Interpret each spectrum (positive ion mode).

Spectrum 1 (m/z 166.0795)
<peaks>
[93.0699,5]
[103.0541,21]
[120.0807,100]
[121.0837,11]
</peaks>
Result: No confident match or formula. Eluted at 5.4 min.

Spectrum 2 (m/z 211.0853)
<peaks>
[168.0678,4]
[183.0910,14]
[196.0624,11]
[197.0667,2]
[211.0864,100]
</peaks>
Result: [M+H]+ of C13H10N2O, probably Pyocyanin, C[n+]1c2ccccc2nc2c([O-])cccc21. Likely class: Diazanaphthalenes. Eluted at 7.4 min.
Annotated peaks: 211.0864 C13H11N2O+ precursor; 196.0624 C12H8N2O+•; 183.0910 C12H11N2+ (loss of CO); 168.0678 C11H8N2+•
Structure candidates for C13H10N2O [M+H]+, most likely first: Pyocyanin, C[n+]1c2ccccc2nc2c([O-])cccc21, p=89%; something else, p=11%

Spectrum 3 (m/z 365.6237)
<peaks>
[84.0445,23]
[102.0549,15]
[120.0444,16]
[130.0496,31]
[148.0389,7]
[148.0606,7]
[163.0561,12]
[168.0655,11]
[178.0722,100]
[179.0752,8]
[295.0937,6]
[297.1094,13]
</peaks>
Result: Fragments with one fitting formula: 130.0496 C5H8NO3+, 102.0549 C4H8NO2+, 84.0445 C4H6NO+. Commonly read as 84.0445 (glutamate or glutamine fragment), though other structures fit. Eluted at 7.4 min.

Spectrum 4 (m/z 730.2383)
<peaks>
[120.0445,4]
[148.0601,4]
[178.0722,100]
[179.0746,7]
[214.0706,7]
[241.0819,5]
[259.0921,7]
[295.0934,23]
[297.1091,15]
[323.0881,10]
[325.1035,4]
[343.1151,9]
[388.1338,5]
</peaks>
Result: Ion formula probably C30H36N9O13+. Likely class: Carboxylic acids and derivatives. Eluted at 7.5 min.
Annotated peaks: 214.0706 C9H12NO5+; 148.0601 C5H10NO4+; 120.0445 C7H6NO+

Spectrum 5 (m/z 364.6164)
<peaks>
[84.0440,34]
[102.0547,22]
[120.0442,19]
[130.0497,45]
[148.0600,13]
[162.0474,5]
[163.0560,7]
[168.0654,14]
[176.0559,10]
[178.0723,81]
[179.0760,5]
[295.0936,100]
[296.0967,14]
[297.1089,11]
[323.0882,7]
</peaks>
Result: Fragments with one fitting formula: 130.0497 C5H8NO3+, 102.0547 C4H8NO2+, 84.0440 C4H6NO+. Commonly read as 84.0440 (glutamate or glutamine fragment), though other structures fit. Eluted at 7.5 min.

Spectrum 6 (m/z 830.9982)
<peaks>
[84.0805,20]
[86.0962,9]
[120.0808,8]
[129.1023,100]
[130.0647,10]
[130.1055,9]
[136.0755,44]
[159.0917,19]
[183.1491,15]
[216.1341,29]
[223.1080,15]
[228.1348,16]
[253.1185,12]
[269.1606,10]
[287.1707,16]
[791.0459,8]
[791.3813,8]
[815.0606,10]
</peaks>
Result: Fragments with one fitting formula: 130.0647 C9H8N+, 120.0808 C8H10N+, 86.0962 C5H12N+, 84.0805 C5H10N+. Commonly read as 84.0805 (lysine or pipecolate immonium), though other structures fit. Eluted at 8.8 min.

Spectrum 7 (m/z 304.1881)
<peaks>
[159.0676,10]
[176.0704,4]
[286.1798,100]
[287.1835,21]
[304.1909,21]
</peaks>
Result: Ion formula probably C18H26NO3+. Eluted at 13.4 min.
Annotated peaks: 304.1909 C18H26NO3+ precursor; 286.1798 C18H24NO2+ (loss of H2O); 176.0704 C10H10NO2+

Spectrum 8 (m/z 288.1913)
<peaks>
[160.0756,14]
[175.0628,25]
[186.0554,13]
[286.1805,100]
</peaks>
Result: Ion formula probably C18H26NO2+. Eluted at 13.6 min.

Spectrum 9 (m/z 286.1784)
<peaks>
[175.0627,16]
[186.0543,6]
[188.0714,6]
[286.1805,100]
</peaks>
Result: Ion formula probably C18H24NO2+. Eluted at 13.7 min.
Annotated peaks: 286.1805 C18H24NO2+ precursor; 188.0714 C11H10NO2+ (loss of C7H14); 186.0543 C11H8NO2+; 175.0627 C10H9NO2+•
Structure candidates for C18H23NO2 [M+H]+, most likely first: CCCCCCCC=Cc1[nH]c2ccccc2c(=O)c1O (in silico), p=16%; something else, p=84%

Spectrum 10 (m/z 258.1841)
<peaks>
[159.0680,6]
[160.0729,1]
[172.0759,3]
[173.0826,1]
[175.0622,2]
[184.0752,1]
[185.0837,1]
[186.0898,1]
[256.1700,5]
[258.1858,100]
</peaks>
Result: [M+H]+ of C17H23NO; best candidate, uncertain: 2-n-octyl-4-hydroxyquinoline, CCCCCCCCc1cc(=O)c2ccccc2[nH]1. Eluted at 14.5 min.

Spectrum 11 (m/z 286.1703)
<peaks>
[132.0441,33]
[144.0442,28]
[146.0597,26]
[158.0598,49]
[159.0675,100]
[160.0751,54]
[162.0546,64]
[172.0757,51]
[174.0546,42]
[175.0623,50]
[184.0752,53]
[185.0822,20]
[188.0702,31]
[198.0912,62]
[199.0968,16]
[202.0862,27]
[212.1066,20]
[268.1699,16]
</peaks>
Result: Not annotated. Eluted at 14.7 min.

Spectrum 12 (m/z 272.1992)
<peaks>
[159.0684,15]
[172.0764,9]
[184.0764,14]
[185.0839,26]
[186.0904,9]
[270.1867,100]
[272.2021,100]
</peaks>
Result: Composition C18H26NO+; not identified further. Eluted at 15.3 min.

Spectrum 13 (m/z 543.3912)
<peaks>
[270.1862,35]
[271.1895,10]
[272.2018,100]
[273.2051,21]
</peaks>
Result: Ion formula probably C36H51N2O2+. Eluted at 15.4 min.
Annotated peaks: 272.2018 C18H26NO+; 270.1862 C18H24NO+

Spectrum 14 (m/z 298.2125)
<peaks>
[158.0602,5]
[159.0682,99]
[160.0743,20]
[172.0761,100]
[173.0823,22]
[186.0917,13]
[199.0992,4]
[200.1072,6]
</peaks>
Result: Tentatively CCCCCCCCC=CCc1cc(=O)c2ccccc2[nH]1 or a related isomer (C20H27NO, [M+H]+). Likely class: Quinolines and derivatives. Eluted at 16.0 min.
Annotated peaks: 200.1072 C13H14NO+ (loss of C7H14); 186.0917 C12H12NO+; 172.0761 C11H10NO+; 159.0682 C10H9NO+•; 158.0602 C10H8NO+
Structure candidates for C20H27NO [M+H]+, most likely first: CCCCCCCCC=CCc1cc(=O)c2ccccc2[nH]1, p=53%; 2-[(E)-dec-1-enyl]-1-methylquinolin-4-one, CCCCCCCCC=Cc1cc(=O)c2ccccc2n1C, p=6%; 2-octyl-1-prop-1-enylquinolin-4-one, CC=Cn1c(CCCCCCCC)cc(=O)c2ccccc21, p=4%; something else, p=37%

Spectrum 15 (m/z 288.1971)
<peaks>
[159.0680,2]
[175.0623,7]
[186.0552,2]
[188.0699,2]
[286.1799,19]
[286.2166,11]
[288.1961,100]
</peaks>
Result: Ion formula probably C18H26NO2+. Eluted at 16.1 min.

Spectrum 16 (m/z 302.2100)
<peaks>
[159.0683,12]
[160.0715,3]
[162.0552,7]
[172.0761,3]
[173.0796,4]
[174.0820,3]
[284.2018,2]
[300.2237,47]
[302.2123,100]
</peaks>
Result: Likely formula C19H27NO2 ([M+H]+, ion C19H28NO2+). Eluted at 16.1 min.

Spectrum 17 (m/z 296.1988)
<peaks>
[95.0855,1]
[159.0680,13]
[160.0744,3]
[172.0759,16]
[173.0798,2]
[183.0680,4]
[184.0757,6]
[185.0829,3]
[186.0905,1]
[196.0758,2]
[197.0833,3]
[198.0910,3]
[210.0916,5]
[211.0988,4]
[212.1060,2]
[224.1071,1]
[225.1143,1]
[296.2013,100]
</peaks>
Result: Ranked ion formulas (unconfirmed): C20H26NO+, score 0.79. Top candidate: [M+H]+ of C20H25NO. Under C20H26NO+: fragments: 224.1071 C15H14NO+, 212.1060 C14H14NO+, 210.0916 C14H12NO+, 198.0910 C13H12NO+, 196.0758 C13H10NO+, 186.0905 C12H12NO+, 184.0757 C12H10NO+, 172.0759 C11H10NO+, 95.0855 C7H11+. Eluted at 16.2 min.

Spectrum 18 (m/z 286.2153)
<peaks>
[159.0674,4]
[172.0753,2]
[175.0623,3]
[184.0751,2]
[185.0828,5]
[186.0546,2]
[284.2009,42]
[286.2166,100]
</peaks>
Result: Composition C19H28NO+; not identified further. Eluted at 16.2 min.

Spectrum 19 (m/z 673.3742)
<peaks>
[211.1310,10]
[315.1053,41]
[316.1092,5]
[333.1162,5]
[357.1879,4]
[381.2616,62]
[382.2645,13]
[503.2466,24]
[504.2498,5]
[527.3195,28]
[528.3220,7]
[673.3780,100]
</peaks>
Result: Tentatively Rha-Rha-C10-C10, CCCCCCCC(CC(=O)O)OC(=O)CC(CCCCCCC)OC1OC(C)C(O)C(O)C1OC1OC(C)C(O)C(O)C1O or a related isomer (C32H58O13, [M+Na]+). Likely class: Fatty Acyls. Eluted at 16.3 min.
Annotated peaks: 673.3780 C32H58NaO13+ precursor; 527.3195 C26H48NaO9+; 357.1879 C16H30NaO7+; 211.1310 C10H20NaO3+
Structure candidates for C32H58O13 [M+Na]+, most likely first: Rha-Rha-C10-C10, CCCCCCCC(CC(=O)O)OC(=O)CC(CCCCCCC)OC1OC(C)C(O)C(O)C1OC1OC(C)C(O)C(O)C1O, p=67%; CCCCCCCC(CC(=O)O)OC(=O)CC(CCCCCCC)OC1OC(C)C(O)C(OC2OC(C)C(O)C(O)C2O)C1O, p=6%; CCCCCCCC(CC(=O)O)OC(=O)CC(CCCCCCC)OC1(OC2OC(C)C(O)C(O)C2O)COC(C)C(O)C1O, p=5%; CCCCCC(C)C(CC(=O)O)OC(=O)CC(OC1OC(C)C(O)C(O)C1OC1OC(C)C(O)C(O)C1O)C(C)CCCCC, p=4%; something else, p=18%

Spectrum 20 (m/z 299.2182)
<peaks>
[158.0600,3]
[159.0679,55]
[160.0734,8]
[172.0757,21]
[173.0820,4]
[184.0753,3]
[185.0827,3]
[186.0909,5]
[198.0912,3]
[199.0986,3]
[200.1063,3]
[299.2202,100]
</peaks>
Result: Tentatively CCCCCCCCC=CCc1cc(=O)c2ccccc2[nH]1 or a related isomer (C20H27NO, [M+H]+). Likely class: Quinolines and derivatives. The selected precursor is its M+1 isotope peak. Eluted at 16.8 min.

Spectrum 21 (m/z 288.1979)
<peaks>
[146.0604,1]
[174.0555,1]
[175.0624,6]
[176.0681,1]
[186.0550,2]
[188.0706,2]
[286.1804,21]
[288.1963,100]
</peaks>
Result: Probably not a sample metabolite as such: calcium adduct ion, CaC17H30N+. Eluted at 16.8 min.

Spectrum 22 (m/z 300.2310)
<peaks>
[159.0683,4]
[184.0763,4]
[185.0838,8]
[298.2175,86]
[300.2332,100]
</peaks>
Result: Composition C20H30NO+; not identified further. Eluted at 17.1 min.

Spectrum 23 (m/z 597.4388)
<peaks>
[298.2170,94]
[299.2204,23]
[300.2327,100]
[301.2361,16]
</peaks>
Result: Ion formula probably C40H57N2O2+. Likely class: Steroids and steroid derivatives. Eluted at 17.1 min.
Annotated peaks: 300.2327 C20H30NO+; 298.2170 C20H28NO+

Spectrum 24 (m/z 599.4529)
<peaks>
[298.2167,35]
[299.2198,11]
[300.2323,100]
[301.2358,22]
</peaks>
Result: Ion formula probably C40H59N2O2+. Eluted at 17.1 min.
Annotated peaks: 300.2323 C20H30NO+; 298.2167 C20H28NO+

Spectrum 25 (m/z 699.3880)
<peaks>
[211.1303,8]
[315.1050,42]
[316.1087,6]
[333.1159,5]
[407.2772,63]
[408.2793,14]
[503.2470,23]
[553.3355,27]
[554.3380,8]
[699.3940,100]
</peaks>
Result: Likely formula C34H60O13 ([M+Na]+, ion C34H60NaO13+). Likely class: Fatty Acyls. Eluted at 17.1 min.
Annotated peaks: 699.3940 C34H60NaO13+ precursor; 553.3355 C28H50NaO9+; 211.1303 C10H20NaO3+
Structure candidates for C34H60O13 [M+Na]+, most likely first: CCCCCCCC=CC(CC(=O)O)OC(=O)CC(CCCCCCC)OC1OC(C)C(O)C(O)C1OC1OC(C)C(O)C(O)C1O (in silico), p=12%; something else, p=88%

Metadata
Organism: Pseudomonas aeruginosa
Mass spectrometer: maXis
Strain: PA14
Study: Pseudomonas aeruginosa pooled metabolite extracts
